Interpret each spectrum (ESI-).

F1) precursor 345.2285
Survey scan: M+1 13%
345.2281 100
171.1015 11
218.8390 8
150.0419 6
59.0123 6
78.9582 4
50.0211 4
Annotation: Best ion formula, uncertain: C18H33O6-. RT 426 s. Energy setting: 40.

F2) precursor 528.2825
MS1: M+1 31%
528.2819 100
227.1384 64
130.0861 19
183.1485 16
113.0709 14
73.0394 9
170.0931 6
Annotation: [M-H]- of C27H39N5O6; a weak lead is CCC(C)C(NC(=O)C1CCCN1C(=O)C(Cc1ccccc1)NC(=O)C1CCCN1C(=O)CN)C(=O)O or something close to it. RT 427 s. Energy setting: 40.
Candidates for C27H39N5O6 [M-H]-, with the chance of each: 0.16 CC(C)CC(NC(=O)C1CCCN1C(=O)C(Cc1ccccc1)NC(=O)C1CCCN1C(=O)CN)C(=O)O; 0.08 CCC(C)C(NC(=O)C1CCCN1C(=O)C(Cc1ccccc1)NC(=O)C1CCCN1C(=O)CN)C(=O)O; 0.76 something else
Fragment ions: 528.2819 precursor; 227.1384 C11H19N2O3-; 183.1485 C10H19N2O-; 130.0861 C6H12NO2-; 113.0709 C5H9N2O-; 73.0394 C2H5N2O-

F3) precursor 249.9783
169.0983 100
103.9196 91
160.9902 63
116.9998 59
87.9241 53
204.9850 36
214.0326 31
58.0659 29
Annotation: Likely iron adduct ion: FeC7H6N4O3-. RT 427 s. Energy setting: 40.

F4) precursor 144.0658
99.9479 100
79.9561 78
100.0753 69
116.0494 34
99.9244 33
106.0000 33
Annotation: Best ion formula, uncertain: C6H10NO3-. The spectrum may be mixed. RT 427 s. Energy setting: 40.

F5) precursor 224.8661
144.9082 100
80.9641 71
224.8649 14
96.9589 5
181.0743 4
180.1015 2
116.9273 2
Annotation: Likely inorganic or metal-containing ion. RT 427 s. Energy setting: 40.

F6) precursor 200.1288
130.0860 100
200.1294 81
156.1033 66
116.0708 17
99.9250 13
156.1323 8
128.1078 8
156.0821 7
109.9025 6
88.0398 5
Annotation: By mass alone: 128.1078 C7H14NO-, 116.0708 C5H10NO2-, 88.0398 C3H6NO2-. The spectrum may be mixed. RT 427 s. Energy setting: 40.

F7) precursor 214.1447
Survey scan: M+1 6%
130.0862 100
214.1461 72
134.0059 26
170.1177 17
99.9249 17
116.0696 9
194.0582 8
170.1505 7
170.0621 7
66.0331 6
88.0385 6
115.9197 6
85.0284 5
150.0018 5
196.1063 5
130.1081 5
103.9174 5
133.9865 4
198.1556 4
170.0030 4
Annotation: Tentative formulas, best first: C11H20NO3-, score 0.61. Top candidate: [M-H]- of C11H21NO3. If C11H20NO3-: fragments: 170.1177 C9H16NO2-, 130.0862 C6H12NO2-, 116.0696 C5H10NO2-, 88.0385 C3H6NO2-, 85.0284 C4H5O2-, 66.0331 C4H4N-. RT 427 s. Energy setting: 40.

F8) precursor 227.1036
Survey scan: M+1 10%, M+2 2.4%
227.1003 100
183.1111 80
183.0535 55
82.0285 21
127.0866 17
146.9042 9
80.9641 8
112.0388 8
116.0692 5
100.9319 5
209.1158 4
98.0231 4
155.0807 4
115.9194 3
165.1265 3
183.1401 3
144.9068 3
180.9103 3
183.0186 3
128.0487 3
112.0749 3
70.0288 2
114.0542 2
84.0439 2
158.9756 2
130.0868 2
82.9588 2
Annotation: [M-H]- of C10H16N2O4; probably Pyroglutamylvaline, CC(C)C(NC(=O)C1CCC(=O)N1)C(=O)O or a near isomer. Class: Carboxylic acids and derivatives. RT 427 s. Energy setting: 40.
Candidates for C10H16N2O4 [M-H]-, with the chance of each: 0.75 Pyroglutamylvaline, CC(C)C(NC(=O)C1CCC(=O)N1)C(=O)O; 0.04 2-[(5-oxopyrrolidine-2-carbonyl)amino]pentanoic acid, CCCC(NC(=O)C1CCC(=O)N1)C(=O)O; 0.21 something else
Fragment ions: 227.1003 precursor; 183.1111 C9H15N2O2-; 155.0807 C7H11N2O2-; 127.0866 C6H11N2O-; 112.0388 C5H6NO2-; 98.0231 C4H4NO2-; 82.0285 C4H4NO-

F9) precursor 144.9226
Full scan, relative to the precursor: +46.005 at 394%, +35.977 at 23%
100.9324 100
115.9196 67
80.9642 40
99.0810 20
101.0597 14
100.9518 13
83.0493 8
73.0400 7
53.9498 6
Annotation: Likely inorganic or metal-containing ion. RT 427 s. Energy setting: 40.

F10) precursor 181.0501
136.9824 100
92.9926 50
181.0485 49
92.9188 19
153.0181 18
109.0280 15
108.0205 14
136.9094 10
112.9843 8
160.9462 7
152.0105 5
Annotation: Ion formula C9H9O4-; adduct and structure open. Some main peaks are unassigned, so the spectrum may be mixed. The spectrum may be mixed. RT 427 s. Energy setting: 40.

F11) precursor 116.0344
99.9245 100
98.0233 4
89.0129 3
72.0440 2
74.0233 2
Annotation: C4H6NO3-; most likely C4H7NO3 as [M-H]-. No structure assigned. The spectrum may be mixed. RT 428 s. Energy setting: 40.

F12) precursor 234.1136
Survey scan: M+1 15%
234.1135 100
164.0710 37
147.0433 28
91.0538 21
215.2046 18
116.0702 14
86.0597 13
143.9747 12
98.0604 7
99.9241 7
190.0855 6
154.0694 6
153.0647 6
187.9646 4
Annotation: [M-H]- of C13H17NO3, probably Phe-C4:0, CCCC(=O)NC(Cc1ccccc1)C(=O)O. RT 428 s. Energy setting: 40.
Candidates for C13H17NO3 [M-H]-, with the chance of each: 0.79 Phe-C4:0, CCCC(=O)NC(Cc1ccccc1)C(=O)O; 0.10 2-(2-methylpropanoylamino)-3-phenylpropanoic acid, CC(C)C(=O)NC(Cc1ccccc1)C(=O)O; 0.11 something else
Fragment ions: 234.1135 precursor; 190.0855 C11H12NO2-; 164.0710 C9H10NO2-; 147.0433 C9H7O2-; 116.0702 C5H10NO2-; 98.0604 C5H8NO-; 91.0538 C7H7-; 86.0597 C4H8NO-

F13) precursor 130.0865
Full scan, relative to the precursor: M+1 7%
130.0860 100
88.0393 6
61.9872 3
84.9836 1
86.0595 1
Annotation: Best ion formula, uncertain: C6H12NO2-. RT 428 s. Energy setting: 40.
Fragment ions: 130.0860 precursor; 88.0393 C3H6NO2-; 86.0595 C4H8NO-

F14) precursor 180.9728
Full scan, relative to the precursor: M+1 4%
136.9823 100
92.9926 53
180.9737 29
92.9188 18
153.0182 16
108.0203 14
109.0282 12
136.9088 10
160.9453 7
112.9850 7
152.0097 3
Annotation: Likely inorganic or metal-containing ion. This scan alone may not settle the call. RT 428 s. Energy setting: 40.

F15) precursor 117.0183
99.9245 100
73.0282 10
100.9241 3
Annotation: Ion formula C4H5O4-; adduct and structure open. The spectrum may be mixed. RT 428 s. Energy setting: 40.
